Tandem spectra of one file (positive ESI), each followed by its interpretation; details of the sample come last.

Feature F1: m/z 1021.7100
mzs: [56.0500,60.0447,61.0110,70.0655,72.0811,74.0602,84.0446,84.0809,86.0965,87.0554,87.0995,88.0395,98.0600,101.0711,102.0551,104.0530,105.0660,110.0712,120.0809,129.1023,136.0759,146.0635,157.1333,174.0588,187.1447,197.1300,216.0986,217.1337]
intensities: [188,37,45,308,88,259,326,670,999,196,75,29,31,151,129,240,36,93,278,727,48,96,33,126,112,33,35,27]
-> Small ions: 129.1023 C6H13N2O+, 120.0809 C8H10N+, 110.0712 C5H8N3+, 102.0551 C4H8NO2+, 101.0711 C4H9N2O+, 87.0554 C3H7N2O+, 86.0965 C5H12N+, 84.0809 C5H10N+, 84.0446 C4H6NO+, 74.0602 C3H8NO+, 72.0811 C4H10N+, 70.0655 C4H8N+, 56.0500 C3H6N+. Often a marker: 120.0809 (phenylalanine immonium), 86.0965 (leucine or isoleucine immonium), 84.0809 (lysine or pipecolate immonium); isomers are possible. Retention 4.4 min.

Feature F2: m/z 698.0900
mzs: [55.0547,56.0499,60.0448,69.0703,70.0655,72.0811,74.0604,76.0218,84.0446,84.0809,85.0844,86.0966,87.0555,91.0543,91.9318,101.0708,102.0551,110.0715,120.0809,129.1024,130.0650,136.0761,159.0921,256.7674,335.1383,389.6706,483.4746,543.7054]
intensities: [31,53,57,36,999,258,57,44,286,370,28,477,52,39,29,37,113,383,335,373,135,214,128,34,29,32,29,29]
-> Small ions: 159.0921 C10H11N2+, 136.0761 C8H10NO+, 130.0650 C9H8N+, 129.1024 C6H13N2O+, 120.0809 C8H10N+, 110.0715 C5H8N3+, 102.0551 C4H8NO2+, 87.0555 C3H7N2O+, 86.0966 C5H12N+, 84.0809 C5H10N+, 84.0446 C4H6NO+, 74.0604 C3H8NO+, 72.0811 C4H10N+, 70.0655 C4H8N+, 60.0448 C2H6NO+, 56.0499 C3H6N+. Often a marker: 136.0761 (tyrosine immonium), 120.0809 (phenylalanine immonium), 110.0715 (histidine immonium); isomers are possible. Retention 4.6 min.

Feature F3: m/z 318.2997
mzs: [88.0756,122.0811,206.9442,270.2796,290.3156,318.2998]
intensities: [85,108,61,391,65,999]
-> Best ion formula, uncertain: C18H40NO3+. Confidence 0.78. Retention 5.6 min.
Fragment ions: m/z 88.0756 C4H10NO+; m/z 122.0811 C4H12NO3+ (C14H28 lost); m/z 270.2796 C17H36NO+ (CH4O2 lost); m/z 318.2998 C18H40NO3+ precursor

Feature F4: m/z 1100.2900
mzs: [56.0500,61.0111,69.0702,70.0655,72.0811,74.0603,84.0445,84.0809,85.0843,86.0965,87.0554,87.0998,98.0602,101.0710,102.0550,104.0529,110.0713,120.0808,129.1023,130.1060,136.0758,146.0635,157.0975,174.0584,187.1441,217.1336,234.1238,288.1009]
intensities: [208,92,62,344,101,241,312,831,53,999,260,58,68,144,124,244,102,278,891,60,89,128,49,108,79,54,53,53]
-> Small ions: 136.0758 C8H10NO+, 129.1023 C6H13N2O+, 120.0808 C8H10N+, 110.0713 C5H8N3+, 102.0550 C4H8NO2+, 101.0710 C4H9N2O+, 98.0602 C5H8NO+, 87.0554 C3H7N2O+, 86.0965 C5H12N+, 84.0809 C5H10N+, 84.0445 C4H6NO+, 74.0603 C3H8NO+, 72.0811 C4H10N+, 70.0655 C4H8N+, 69.0702 C5H9+, 56.0500 C3H6N+. Often a marker: 120.0808 (phenylalanine immonium), 86.0965 (leucine or isoleucine immonium), 84.0809 (lysine or pipecolate immonium); isomers are possible. Retention 4.1 min.

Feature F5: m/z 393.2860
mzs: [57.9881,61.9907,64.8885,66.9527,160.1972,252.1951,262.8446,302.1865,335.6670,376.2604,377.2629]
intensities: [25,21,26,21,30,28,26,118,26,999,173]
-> Tentatively CC(C)(C)C(=O)Nc1cc(NC(=O)C(C)(C)C)cc(NC(=O)C(C)(C)C)c1 (C21H33N3O3, [M+NH4]+). Class: Benzene and substituted derivatives. Confidence 0.64. Retention 5.2 min.
Chance of each structure for C21H33N3O3 [M+NH4]+: CC(C)(C)C(=O)Nc1cc(NC(=O)C(C)(C)C)cc(NC(=O)C(C)(C)C)c1 (0.64); N-[3,5-bis(2-methylbutanoylamino)phenyl]-2-methylbutanamide, CCC(C)C(=O)Nc1cc(NC(=O)C(C)CC)cc(NC(=O)C(C)CC)c1 (0.05); other (0.31)
Fragment ions: m/z 376.2604 C21H34N3O3+ (NH3 lost)

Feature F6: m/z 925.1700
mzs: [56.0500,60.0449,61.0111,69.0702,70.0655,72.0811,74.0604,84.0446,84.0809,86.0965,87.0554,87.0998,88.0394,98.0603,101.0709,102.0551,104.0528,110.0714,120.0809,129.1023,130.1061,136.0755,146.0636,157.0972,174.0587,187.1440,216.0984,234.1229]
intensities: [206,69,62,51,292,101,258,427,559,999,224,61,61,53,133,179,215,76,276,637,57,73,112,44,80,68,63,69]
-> Small ions: 136.0755 C8H10NO+, 129.1023 C6H13N2O+, 120.0809 C8H10N+, 110.0714 C5H8N3+, 102.0551 C4H8NO2+, 101.0709 C4H9N2O+, 98.0603 C5H8NO+, 88.0394 C3H6NO2+, 87.0554 C3H7N2O+, 86.0965 C5H12N+, 84.0809 C5H10N+, 84.0446 C4H6NO+, 74.0604 C3H8NO+, 72.0811 C4H10N+, 70.0655 C4H8N+, 69.0702 C5H9+, 60.0449 C2H6NO+, 56.0500 C3H6N+. Often a marker: 120.0809 (phenylalanine immonium), 86.0965 (leucine or isoleucine immonium), 84.0809 (lysine or pipecolate immonium); isomers are possible. Retention 4.0 min.

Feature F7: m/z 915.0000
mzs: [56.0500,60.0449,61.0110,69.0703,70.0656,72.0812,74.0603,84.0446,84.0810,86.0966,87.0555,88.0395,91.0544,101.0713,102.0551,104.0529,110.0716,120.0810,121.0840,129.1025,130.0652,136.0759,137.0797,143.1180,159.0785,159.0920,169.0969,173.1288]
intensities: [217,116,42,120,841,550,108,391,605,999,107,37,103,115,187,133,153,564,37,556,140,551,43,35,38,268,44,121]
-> Small ions: 173.1288 C8H17N2O2+, 159.0920 C10H11N2+, 136.0759 C8H10NO+, 130.0652 C9H8N+, 129.1025 C6H13N2O+, 120.0810 C8H10N+, 110.0716 C5H8N3+, 102.0551 C4H8NO2+, 101.0713 C4H9N2O+, 91.0544 C7H7+, 87.0555 C3H7N2O+, 86.0966 C5H12N+, 84.0810 C5H10N+, 84.0446 C4H6NO+, 74.0603 C3H8NO+, 72.0812 C4H10N+, 70.0656 C4H8N+, 69.0703 C5H9+, 60.0449 C2H6NO+, 56.0500 C3H6N+. Often a marker: 159.0920 (tryptophan immonium), 136.0759 (tyrosine immonium), 120.0810 (phenylalanine immonium); isomers are possible. Retention 4.7 min.

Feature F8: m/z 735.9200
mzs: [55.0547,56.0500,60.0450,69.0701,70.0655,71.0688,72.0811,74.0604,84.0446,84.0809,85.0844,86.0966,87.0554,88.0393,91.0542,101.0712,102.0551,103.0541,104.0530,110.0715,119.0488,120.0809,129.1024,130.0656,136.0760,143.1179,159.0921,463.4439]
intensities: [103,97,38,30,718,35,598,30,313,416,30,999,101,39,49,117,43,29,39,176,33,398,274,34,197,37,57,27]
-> Small ions: 159.0921 C10H11N2+, 136.0760 C8H10NO+, 129.1024 C6H13N2O+, 120.0809 C8H10N+, 110.0715 C5H8N3+, 101.0712 C4H9N2O+, 87.0554 C3H7N2O+, 86.0966 C5H12N+, 84.0809 C5H10N+, 84.0446 C4H6NO+, 72.0811 C4H10N+, 70.0655 C4H8N+, 56.0500 C3H6N+, 55.0547 C4H7+. Often a marker: 136.0760 (tyrosine immonium), 120.0809 (phenylalanine immonium), 110.0715 (histidine immonium); isomers are possible. Retention 4.7 min.

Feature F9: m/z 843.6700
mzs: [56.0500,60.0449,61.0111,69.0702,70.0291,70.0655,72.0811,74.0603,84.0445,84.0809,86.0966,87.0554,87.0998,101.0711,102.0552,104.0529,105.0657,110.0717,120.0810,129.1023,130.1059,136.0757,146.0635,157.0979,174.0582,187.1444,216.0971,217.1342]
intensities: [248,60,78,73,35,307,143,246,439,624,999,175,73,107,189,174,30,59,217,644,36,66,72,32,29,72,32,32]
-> Small ions: 136.0757 C8H10NO+, 129.1023 C6H13N2O+, 120.0810 C8H10N+, 110.0717 C5H8N3+, 102.0552 C4H8NO2+, 101.0711 C4H9N2O+, 87.0554 C3H7N2O+, 86.0966 C5H12N+, 84.0809 C5H10N+, 84.0445 C4H6NO+, 74.0603 C3H8NO+, 72.0811 C4H10N+, 70.0655 C4H8N+, 69.0702 C5H9+, 60.0449 C2H6NO+, 56.0500 C3H6N+. Often a marker: 120.0810 (phenylalanine immonium), 86.0966 (leucine or isoleucine immonium), 84.0809 (lysine or pipecolate immonium); isomers are possible. Retention 4.1 min.

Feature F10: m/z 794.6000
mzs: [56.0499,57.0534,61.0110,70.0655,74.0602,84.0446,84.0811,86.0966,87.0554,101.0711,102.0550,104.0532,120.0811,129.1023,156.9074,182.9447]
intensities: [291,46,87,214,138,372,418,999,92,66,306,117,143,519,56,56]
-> Small ions: 129.1023 C6H13N2O+, 120.0811 C8H10N+, 102.0550 C4H8NO2+, 101.0711 C4H9N2O+, 87.0554 C3H7N2O+, 86.0966 C5H12N+, 84.0811 C5H10N+, 84.0446 C4H6NO+, 74.0602 C3H8NO+, 70.0655 C4H8N+, 56.0499 C3H6N+. Often a marker: 86.0966 (leucine or isoleucine immonium), 84.0811 (lysine or pipecolate immonium), 84.0446 (glutamate or glutamine fragment); isomers are possible. Retention 12.0 min.

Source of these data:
Organism or sample type: Mus musculus
MS platform: Q Exactive
Extract: methanol-water (1:1)
Method: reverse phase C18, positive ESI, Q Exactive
Project: ABX 3D Mouse Plates 1-16
Tags: 3DMouse
